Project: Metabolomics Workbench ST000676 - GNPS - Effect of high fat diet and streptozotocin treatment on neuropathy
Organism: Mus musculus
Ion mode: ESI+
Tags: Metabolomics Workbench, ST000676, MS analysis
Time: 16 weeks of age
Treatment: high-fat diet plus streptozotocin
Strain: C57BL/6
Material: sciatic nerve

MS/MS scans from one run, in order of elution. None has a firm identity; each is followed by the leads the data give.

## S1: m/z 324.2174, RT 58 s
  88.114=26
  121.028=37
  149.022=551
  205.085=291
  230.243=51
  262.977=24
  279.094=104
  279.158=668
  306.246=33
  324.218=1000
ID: Tentative composition C18H30NO4+. This scan alone may not settle the call.

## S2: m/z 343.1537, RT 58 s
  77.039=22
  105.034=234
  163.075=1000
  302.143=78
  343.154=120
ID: [M+H]+ of C20H22O5; best candidate, uncertain: Di(propylene glycol) dibenzoate, CC(COCC(C)OC(=O)c1ccccc1)OC(=O)c1ccccc1. Class: Benzene and substituted derivatives.
Chance of each structure for C20H22O5 [M+H]+: Di(propylene glycol) dibenzoate, CC(COCC(C)OC(=O)c1ccccc1)OC(=O)c1ccccc1 (69%) | 2-(2-benzoyloxypropoxy)propyl benzoate, CC(COC(=O)c1ccccc1)OCC(C)OC(=O)c1ccccc1 (9%) | 3-(3-benzoyloxypropoxy)propyl benzoate, O=C(OCCCOCCCOC(=O)c1ccccc1)c1ccccc1 (8%) | 2-(1-benzoyloxypropan-2-yloxy)propyl benzoate, CC(COC(=O)c1ccccc1)OC(C)COC(=O)c1ccccc1 (8%) | none of these (6%)
Peaks: 343.154: precursor | 163.075: C10H11O2+ | 105.034: C7H5O+

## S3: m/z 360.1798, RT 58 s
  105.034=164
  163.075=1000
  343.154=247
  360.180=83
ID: [M+NH4]+ of C20H22O5; a weak lead is Di(propylene glycol) dibenzoate, CC(COCC(C)OC(=O)c1ccccc1)OC(=O)c1ccccc1 or something close to it.
Chance of each structure for C20H22O5 [M+NH4]+: Di(propylene glycol) dibenzoate, CC(COCC(C)OC(=O)c1ccccc1)OC(=O)c1ccccc1 (40%) | 3-(3-benzoyloxypropoxy)propyl benzoate, O=C(OCCCOCCCOC(=O)c1ccccc1)c1ccccc1 (8%) | 2-(2-benzoyloxypropoxy)propyl benzoate, CC(COC(=O)c1ccccc1)OCC(C)OC(=O)c1ccccc1 (4%) | 2-(1-benzoyloxypropan-2-yloxy)propyl benzoate, CC(COC(=O)c1ccccc1)OC(C)COC(=O)c1ccccc1 (3%) | none of these (45%)
Peaks: 360.180: precursor | 343.154: C20H23O5+ (loss of NH3) | 163.075: C10H11O2+ | 105.034: C7H5O+

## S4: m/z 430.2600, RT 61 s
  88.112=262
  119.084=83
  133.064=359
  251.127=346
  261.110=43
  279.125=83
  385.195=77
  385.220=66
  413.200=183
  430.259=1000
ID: Low-mass fragments fit 88.112 C5H14N+.

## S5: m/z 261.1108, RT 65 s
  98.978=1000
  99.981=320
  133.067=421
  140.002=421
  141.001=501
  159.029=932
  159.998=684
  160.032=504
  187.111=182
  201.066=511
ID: Precursor loses C2H2O3 to 187.111.

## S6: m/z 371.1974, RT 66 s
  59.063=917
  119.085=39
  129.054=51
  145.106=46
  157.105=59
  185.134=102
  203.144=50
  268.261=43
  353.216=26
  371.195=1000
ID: The ion is C21H27N2O4+. Another ion of the same compound would help confirm this.

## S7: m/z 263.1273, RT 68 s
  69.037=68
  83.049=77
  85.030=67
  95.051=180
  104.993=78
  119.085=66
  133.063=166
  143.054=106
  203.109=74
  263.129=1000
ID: The ion is C15H19O4+. This scan alone may not settle the call.

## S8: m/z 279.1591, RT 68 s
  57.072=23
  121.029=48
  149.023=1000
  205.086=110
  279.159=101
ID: Likely formula C16H22O4 ([M+H]+, ion C16H23O4+). Class: Benzene and substituted derivatives.
Chance of each structure for C16H22O4 [M+H]+: Dibutyl phthalate, CCCCOC(=O)c1ccccc1C(=O)OCCCC (38%) | Octyl hydrogen phthalate, CCCCCCCCOC(=O)c1ccccc1C(=O)O (9%) | Diisobutyl phthalate, CC(C)COC(=O)c1ccccc1C(=O)OCC(C)C (8%) | Butyl isobutyl phthalate, CCCCOC(=O)c1ccccc1C(=O)OCC(C)C (6%) | none of these (39%)
Peaks: 279.159: precursor | 205.086: C12H13O3+ (loss of C4H10O) | 149.023: C8H5O3+ | 121.029: C7H5O2+

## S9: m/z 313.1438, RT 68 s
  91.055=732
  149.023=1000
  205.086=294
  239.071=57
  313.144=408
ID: Likely Benzyl butyl phthalate, CCCCOC(=O)c1ccccc1C(=O)OCc1ccccc1 or a close isomer (C19H20O4, [M+H]+).
Chance of each structure for C19H20O4 [M+H]+: Benzyl butyl phthalate, CCCCOC(=O)c1ccccc1C(=O)OCc1ccccc1 (72%) | none of these (28%)
Peaks: 313.144: precursor | 239.071: C15H11O3+ (loss of C4H10O) | 205.086: C12H13O3+ | 149.023: C8H5O3+

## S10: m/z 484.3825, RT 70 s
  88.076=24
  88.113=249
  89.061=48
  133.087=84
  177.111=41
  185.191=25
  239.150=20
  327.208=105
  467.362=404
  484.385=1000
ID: Tentative composition C24H54NO8+. This scan alone may not settle the call.

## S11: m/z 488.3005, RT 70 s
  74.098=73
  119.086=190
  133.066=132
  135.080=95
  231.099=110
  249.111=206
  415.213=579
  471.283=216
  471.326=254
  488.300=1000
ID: Tentative composition C28H42NO6+.
Peaks: 488.300: precursor | 415.213: C24H31O6+ (loss of C4H11N) | 249.111: C14H17O4+ | 135.080: C9H11O+ | 133.066: C9H9O+ | 119.086: C9H11+

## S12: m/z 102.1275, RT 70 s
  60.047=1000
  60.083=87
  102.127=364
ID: Tentative composition C6H16N+.

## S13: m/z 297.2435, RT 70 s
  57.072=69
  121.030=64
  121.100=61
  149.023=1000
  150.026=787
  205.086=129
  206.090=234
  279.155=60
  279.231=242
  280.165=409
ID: Precursor loses H2O to 279.231. Low-mass fragments fit 121.100 C9H13+.

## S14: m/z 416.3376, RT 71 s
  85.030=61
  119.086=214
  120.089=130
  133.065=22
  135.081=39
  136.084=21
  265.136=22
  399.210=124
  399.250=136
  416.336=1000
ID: The ion is C23H46NO5+.

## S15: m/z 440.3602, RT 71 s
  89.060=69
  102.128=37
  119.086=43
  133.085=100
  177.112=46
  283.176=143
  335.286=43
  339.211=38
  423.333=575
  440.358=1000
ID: [M+NH4]+ of C22H46O7; a weak lead is CCCCCCCCCCOCCOCCOCCOCCOCCOCCO or something close to it. Class: Organooxygen compounds.
Chance of each structure for C22H46O7 [M+NH4]+: CCCCCCCCCCOCCOCCOCCOCCOCCOCCO (52%) | CCCCCC(CCC)COCCOCCOCCOCCOCCOCCO (4%) | CCCCCCCC(C)COCCOCCOCCOCCOCCOCCO (4%) | CC(C)CCCCCCCOCCOCCOCCOCCOCCOCCO (3%) | none of these (37%)
Peaks: 440.358: precursor | 423.333: C22H47O7+ (loss of NH3) | 283.176: C12H27O7+ | 177.112: C8H17O4+ | 119.086: C9H11+ | 89.060: C4H9O2+

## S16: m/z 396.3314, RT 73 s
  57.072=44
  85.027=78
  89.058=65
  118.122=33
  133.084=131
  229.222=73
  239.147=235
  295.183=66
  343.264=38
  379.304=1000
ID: Likely formula C20H42O6 ([M+NH4]+, ion C20H46NO6+). This scan alone may not settle the call.
Chance of each structure for C20H42O6 [M+NH4]+: 2-[2-[2-[2-(2-decoxyethoxy)ethoxy]ethoxy]ethoxy]ethanol, CCCCCCCCCCOCCOCCOCCOCCOCCO (34%) | none of these (66%)
Peaks: 379.304: C20H43O6+ (loss of NH3) | 239.147: C10H23O6+

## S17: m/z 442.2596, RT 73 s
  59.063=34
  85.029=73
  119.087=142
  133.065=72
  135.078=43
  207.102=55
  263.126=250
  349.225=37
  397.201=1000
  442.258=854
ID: Tentative composition C26H36NO5+. Another ion of the same compound would help confirm this.
Peaks: 442.258: precursor | 397.201: C24H29O5+ (loss of C2H7N) | 263.126: C15H19O4+ | 207.102: C12H15O3+ | 133.065: C9H9O+ | 85.029: C4H5O2+

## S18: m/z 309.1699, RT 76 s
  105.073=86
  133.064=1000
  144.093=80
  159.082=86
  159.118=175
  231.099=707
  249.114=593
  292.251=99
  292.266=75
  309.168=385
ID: Tentative composition C17H25O5+. This scan alone may not settle the call.

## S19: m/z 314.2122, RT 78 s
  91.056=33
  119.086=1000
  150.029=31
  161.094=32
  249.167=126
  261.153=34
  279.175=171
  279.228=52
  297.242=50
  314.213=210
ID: Tentative composition C20H28NO2+. This scan alone may not settle the call.
Peaks: 314.213: precursor | 279.175: C20H23O+ (loss of H2O + NH3) | 119.086: C9H11+

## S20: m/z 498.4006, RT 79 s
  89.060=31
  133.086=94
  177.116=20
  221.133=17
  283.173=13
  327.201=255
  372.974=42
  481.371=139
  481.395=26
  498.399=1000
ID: Likely formula C25H52O8 ([M+NH4]+, ion C25H56NO8+). Class: Organooxygen compounds.
Chance of each structure for C25H52O8 [M+NH4]+: CCCCCCCCCCCOCCOCCOCCOCCOCCOCCOCCO (30%) | CCCCCCCCCC(C)OCCOCCOCCOCCOCCOCCOCCO (in silico) (6%) | none of these (64%)
Peaks: 498.399: precursor | 481.371: C25H53O8+ (loss of NH3) | 327.201: C14H31O8+ | 133.086: C6H13O3+ | 89.060: C4H9O2+

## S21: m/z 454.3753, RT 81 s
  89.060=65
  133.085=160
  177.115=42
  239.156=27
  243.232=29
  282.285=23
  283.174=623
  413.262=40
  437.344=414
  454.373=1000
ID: [M+NH4]+ of C23H48O7; a weak lead is CCCCCCCCCCCOCCOCCOCCOCCOCCOCCO or something close to it. Class: Organooxygen compounds.
Chance of each structure for C23H48O7 [M+NH4]+: CCCCCCCCCCCOCCOCCOCCOCCOCCOCCO (39%) | CCCCCCCCCC(C)OCCOCCOCCOCCOCCOCCO (in silico) (3%) | none of these (58%)
Peaks: 454.373: precursor | 437.344: C23H49O7+ (loss of NH3) | 283.174: C12H27O7+ | 243.232: C15H31O2+ | 133.085: C6H13O3+ | 89.060: C4H9O2+

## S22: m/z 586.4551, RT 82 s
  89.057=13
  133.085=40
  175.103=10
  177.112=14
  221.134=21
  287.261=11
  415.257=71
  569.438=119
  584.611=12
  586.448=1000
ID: The ion is C29H64NO10+. This scan alone may not settle the call.

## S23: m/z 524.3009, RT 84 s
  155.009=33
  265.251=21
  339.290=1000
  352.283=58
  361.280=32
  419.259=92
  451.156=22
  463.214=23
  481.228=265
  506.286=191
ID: Tentatively the lipid LPS 18:1 (C24H46NO9P, [M+H]+).
Peaks: 506.286: C24H45NO8P+ (loss of H2O) | 352.283: C21H38NO3+ | 339.290: C21H39O3+

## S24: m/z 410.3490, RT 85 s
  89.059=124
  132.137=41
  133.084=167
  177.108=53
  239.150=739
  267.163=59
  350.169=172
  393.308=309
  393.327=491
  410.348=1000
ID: The ion is C21H48NO6+. This scan alone may not settle the call.

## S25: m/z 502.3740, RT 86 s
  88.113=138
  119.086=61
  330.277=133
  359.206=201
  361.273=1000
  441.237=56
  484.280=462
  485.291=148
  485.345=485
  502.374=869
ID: The ion is C27H52NO7+.

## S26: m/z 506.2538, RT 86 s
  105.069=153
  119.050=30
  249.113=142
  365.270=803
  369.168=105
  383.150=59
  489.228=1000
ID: Tentative composition C30H36NO6+.
Peaks: 489.228: C30H33O6+ (loss of NH3) | 383.150: C22H23O6+ | 369.168: C22H25O5+ | 249.113: C14H17O4+ | 105.069: C8H9+

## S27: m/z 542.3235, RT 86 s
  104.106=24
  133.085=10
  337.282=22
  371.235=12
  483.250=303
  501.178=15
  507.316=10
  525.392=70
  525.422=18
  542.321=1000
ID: Likely formula C26H50NO7P ([M+Na]+, ion C26H50NNaO7P+). Class: Glycerophospholipids. This scan alone may not settle the call.
Peaks: 542.321: precursor | 483.250: C23H41NaO7P+ (loss of C3H9N) | 371.235: C20H36O4P+

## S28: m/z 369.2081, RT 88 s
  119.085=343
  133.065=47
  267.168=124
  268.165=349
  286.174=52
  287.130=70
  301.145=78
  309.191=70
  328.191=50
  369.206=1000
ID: Tentative composition C23H29O4+. This scan alone may not settle the call.
Peaks: 369.206: precursor | 268.165: C15H24O4+• | 133.065: C9H9O+ | 119.085: C9H11+

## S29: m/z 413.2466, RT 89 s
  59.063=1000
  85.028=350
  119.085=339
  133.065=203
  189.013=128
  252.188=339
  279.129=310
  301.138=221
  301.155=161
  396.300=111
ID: Low-mass fragments fit 119.085 C9H11+, 85.028 C4H5O2+.

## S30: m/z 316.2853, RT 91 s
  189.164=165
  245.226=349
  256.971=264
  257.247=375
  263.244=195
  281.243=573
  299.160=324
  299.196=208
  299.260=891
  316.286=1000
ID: The ion is C18H38NO3+.
